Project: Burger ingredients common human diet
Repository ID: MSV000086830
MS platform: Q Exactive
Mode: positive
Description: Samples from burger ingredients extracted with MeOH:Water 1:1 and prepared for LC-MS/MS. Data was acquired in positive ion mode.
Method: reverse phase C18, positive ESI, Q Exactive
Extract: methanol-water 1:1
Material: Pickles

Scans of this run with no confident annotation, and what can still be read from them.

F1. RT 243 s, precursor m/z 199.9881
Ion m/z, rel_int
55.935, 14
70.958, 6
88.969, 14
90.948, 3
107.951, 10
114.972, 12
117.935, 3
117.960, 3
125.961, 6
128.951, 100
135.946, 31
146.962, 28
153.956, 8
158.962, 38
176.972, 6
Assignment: Reads as inorganic or metal-containing ion.

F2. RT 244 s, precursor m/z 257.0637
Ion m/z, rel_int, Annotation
67.055, 12, C5H7+ (C4H7NaO7 lost)
95.049, 48, C6H7O+ (C3H7NaO6 lost)
102.092, 10, 
109.029, 3, C6H5O2+ (C3H9NaO5 lost)
123.117, 4, 
127.039, 4, C6H7O3+ (C3H7NaO4 lost)
145.049, 5, C6H9O4+ (C3H5NaO3 lost)
168.090, 4, 
185.042, 6, C6H10NaO5+ (C3H4O2 lost)
193.139, 5, 
257.064, 100, C9H14NaO7+ (precursor)
Assignment: [M+Na]+ of C9H14O7; best candidate, uncertain: 2-[2-(2-hydroxypropanoyloxy)propanoyloxy]propanoic acid, CC(O)C(=O)OC(C)C(=O)OC(C)C(=O)O. Another ion of the same compound would help confirm this.

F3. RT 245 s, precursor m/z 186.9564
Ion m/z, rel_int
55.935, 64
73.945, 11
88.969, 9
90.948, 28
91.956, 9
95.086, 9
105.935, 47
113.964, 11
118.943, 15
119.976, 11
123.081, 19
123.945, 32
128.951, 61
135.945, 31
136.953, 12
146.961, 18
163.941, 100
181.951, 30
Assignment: Reads as inorganic or metal-containing ion.

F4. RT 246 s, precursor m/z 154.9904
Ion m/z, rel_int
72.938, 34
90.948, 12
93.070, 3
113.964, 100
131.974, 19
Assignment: Reads as inorganic or metal-containing ion.

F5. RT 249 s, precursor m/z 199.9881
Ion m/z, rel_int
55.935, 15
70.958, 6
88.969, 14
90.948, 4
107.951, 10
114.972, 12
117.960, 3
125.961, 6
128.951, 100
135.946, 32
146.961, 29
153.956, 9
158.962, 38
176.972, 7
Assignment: Reads as inorganic or metal-containing ion.

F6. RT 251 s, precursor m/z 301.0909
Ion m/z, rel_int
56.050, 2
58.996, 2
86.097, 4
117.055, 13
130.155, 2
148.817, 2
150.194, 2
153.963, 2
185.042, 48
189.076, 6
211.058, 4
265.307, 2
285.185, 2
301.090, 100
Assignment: Small ions: 117.055 C5H9O3+, 86.097 C5H12N+. No formula scored well. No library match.

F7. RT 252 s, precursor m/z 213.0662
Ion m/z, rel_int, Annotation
185.071, 60, C11H9N2O+ (CO lost)
195.092, 32, 
213.066, 100, C12H9N2O2+ (precursor)
Assignment: C12H9N2O2+; most likely C12H8N2O2 as [M+H]+. No structure assigned. A better scan would help confirm this.

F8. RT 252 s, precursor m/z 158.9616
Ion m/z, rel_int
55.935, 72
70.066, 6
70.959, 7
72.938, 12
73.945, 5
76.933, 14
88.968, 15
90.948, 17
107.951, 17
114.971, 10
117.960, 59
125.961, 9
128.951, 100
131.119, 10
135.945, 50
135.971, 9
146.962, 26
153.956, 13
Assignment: Reads as inorganic or metal-containing ion.

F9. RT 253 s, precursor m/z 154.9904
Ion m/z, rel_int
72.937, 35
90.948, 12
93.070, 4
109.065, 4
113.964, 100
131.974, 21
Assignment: Reads as inorganic or metal-containing ion.

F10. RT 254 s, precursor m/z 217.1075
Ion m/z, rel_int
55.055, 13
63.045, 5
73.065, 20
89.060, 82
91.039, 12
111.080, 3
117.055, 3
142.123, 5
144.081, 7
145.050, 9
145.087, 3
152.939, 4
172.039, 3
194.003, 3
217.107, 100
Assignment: Mass differences fit C6H10O5 to 55.055. Formula candidates: C10H17O5+, score 0.69. If right, neutral C10H16O5, [M+H]+. Assuming C10H17O5+: fragment formulas: 145.087 C7H13O3+, 145.050 C6H9O4+, 117.055 C5H9O3+, 91.039 C3H7O3+, 89.060 C4H9O2+, 73.065 C4H9O+, 63.045 C2H7O2+, 55.055 C4H7+. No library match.

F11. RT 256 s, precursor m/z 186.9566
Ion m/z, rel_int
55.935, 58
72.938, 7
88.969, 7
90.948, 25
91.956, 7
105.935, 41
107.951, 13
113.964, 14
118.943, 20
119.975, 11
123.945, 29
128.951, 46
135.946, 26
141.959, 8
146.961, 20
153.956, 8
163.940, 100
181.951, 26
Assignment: Reads as inorganic or metal-containing ion.

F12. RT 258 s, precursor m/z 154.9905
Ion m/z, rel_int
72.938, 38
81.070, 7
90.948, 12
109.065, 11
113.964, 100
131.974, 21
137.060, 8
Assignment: Reads as inorganic or metal-containing ion.

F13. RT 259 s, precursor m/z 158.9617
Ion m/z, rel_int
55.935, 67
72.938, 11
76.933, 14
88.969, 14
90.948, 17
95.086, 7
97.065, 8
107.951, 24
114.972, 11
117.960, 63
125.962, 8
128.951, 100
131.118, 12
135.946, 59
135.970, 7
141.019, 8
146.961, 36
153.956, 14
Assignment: Reads as inorganic or metal-containing ion.

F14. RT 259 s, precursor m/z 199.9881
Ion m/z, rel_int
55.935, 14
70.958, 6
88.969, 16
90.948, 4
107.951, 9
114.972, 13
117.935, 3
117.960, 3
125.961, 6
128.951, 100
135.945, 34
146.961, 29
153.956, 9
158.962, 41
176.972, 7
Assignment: Reads as inorganic or metal-containing ion.

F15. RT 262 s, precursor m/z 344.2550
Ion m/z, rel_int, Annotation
72.081, 46, C4H10N+
86.097, 93, C5H12N+
185.165, 100, C10H21N2O+ (C7H13NO3 lost)
213.160, 41, C11H21N2O2+ (C6H13NO2 lost)
231.171, 9, C11H23N2O3+ (C6H11NO lost)
Assignment: Tentatively Val-Leu-Ile, CCC(C)C(NC(=O)C(CC(C)C)NC(=O)C(N)C(C)C)C(=O)O or a related isomer (C17H33N3O4, [M+H]+). Likely class: Polypeptides.
Chance of each structure for C17H33N3O4 [M+H]+: Val-Ile-Ile, CCC(C)C(NC(=O)C(NC(=O)C(N)C(C)C)C(C)CC)C(=O)O, p=0.06; Val-Ile-Leu, CCC(C)C(NC(=O)C(N)C(C)C)C(=O)NC(CC(C)C)C(=O)O, p=0.04; Val-Leu-Ile, CCC(C)C(NC(=O)C(CC(C)C)NC(=O)C(N)C(C)C)C(=O)O, p=0.03; other, p=0.87

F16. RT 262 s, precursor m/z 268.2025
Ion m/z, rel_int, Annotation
81.045, 18, C4H5N2+ (C10H21NO2 lost)
95.061, 7, C5H7N2+ (C9H19NO2 lost)
107.060, 13, C6H7N2+ (C8H19NO2 lost)
124.087, 17, C6H10N3+ (C8H16O2 lost)
125.071, 29, C6H9N2O+ (C8H17NO lost)
142.098, 20, C6H12N3O+ (C8H14O lost)
250.192, 100, C14H24N3O+ (H2O lost)
268.202, 53, C14H26N3O2+ (precursor)
Assignment: [M+H]+ of C14H25N3O2; best candidate, uncertain: CCCCCCCC(=O)NC(CO)Cc1cnc[nH]1.
Chance of each structure for C14H25N3O2 [M+H]+: CCCCCCCC(=O)NC(CO)Cc1cnc[nH]1, p=0.63; other, p=0.37

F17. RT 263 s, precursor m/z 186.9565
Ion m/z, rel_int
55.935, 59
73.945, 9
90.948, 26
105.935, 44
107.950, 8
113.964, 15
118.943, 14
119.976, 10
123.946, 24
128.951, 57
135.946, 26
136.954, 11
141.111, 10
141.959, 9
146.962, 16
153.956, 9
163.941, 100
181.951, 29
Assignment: Reads as inorganic or metal-containing ion.

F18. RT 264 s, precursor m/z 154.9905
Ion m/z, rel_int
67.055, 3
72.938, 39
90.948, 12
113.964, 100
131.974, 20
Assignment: Reads as inorganic or metal-containing ion.

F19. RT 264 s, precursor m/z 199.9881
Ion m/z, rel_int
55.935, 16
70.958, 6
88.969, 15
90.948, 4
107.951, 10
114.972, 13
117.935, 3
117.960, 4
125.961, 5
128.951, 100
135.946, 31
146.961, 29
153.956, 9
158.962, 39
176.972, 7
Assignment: Reads as inorganic or metal-containing ion.

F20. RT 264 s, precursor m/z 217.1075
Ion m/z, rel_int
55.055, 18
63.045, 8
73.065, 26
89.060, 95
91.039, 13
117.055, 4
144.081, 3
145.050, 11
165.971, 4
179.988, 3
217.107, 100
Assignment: Mass differences fit C6H10O5 to 55.055. Formula candidates: C10H17O5+, score 0.72. If right, neutral C10H16O5, [M+H]+. Assuming C10H17O5+: fragments: 145.050 C6H9O4+, 117.055 C5H9O3+, 91.039 C3H7O3+, 89.060 C4H9O2+, 73.065 C4H9O+, 63.045 C2H7O2+, 55.055 C4H7+. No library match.

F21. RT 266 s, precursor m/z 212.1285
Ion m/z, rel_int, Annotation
55.055, 6, C4H7+ (C7H11NO3 lost)
56.050, 3, C3H6N+ (C8H12O3 lost)
69.070, 3, C5H9+ (C6H9NO3 lost)
83.086, 5, C6H11+ (C5H7NO3 lost)
84.044, 4, C4H6NO+ (C7H12O2 lost)
88.953, 4, 
106.066, 2, C7H8N+ (C4H10O3 lost)
122.096, 2, C8H12N+ (C3H6O3 lost)
128.951, 4, 
129.934, 3, 
130.050, 30, C5H8NO3+ (C6H10 lost)
147.945, 2, 
152.071, 4, C8H10NO2+ (C3H8O lost)
166.032, 44, 
168.103, 5, C9H14NO2+ (C2H4O lost)
170.082, 5, C8H12NO3+ (C3H6 lost)
180.072, 4, 
212.128, 100, C11H18NO3+ (precursor)
Assignment: Composition C11H18NO3+; not identified further.

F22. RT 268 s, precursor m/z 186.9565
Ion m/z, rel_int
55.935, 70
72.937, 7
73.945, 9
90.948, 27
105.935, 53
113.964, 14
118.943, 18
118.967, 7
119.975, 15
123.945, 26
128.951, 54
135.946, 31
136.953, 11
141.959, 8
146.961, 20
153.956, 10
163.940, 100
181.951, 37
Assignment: Reads as inorganic or metal-containing ion.

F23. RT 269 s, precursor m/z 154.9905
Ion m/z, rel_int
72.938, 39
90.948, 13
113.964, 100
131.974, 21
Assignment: Reads as inorganic or metal-containing ion.

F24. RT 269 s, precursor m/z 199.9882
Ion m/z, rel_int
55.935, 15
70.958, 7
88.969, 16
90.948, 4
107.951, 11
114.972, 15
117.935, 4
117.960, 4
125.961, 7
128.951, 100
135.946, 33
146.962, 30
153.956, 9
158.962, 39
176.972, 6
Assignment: Reads as inorganic or metal-containing ion.

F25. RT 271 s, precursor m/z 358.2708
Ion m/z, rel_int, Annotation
86.097, 100, C5H12N+
199.181, 51, C11H23N2O+ (C7H13NO3 lost)
227.176, 20, C12H23N2O2+ (C6H13NO2 lost)
245.186, 6, C12H25N2O3+ (C6H11NO lost)
Assignment: C18H36N3O4+; most likely C18H35N3O4 as [M+H]+. No structure assigned.
Chance of each structure for C18H35N3O4 [M+H]+: Leu-leu-leu, CC(C)CC(N)C(=O)NC(CC(C)C)C(=O)NC(CC(C)C)C(=O)O, p=0.15; Ile-Ile-Ile, CCC(C)C(N)C(=O)NC(C(=O)NC(C(=O)O)C(C)CC)C(C)CC, p=0.04; other, p=0.81
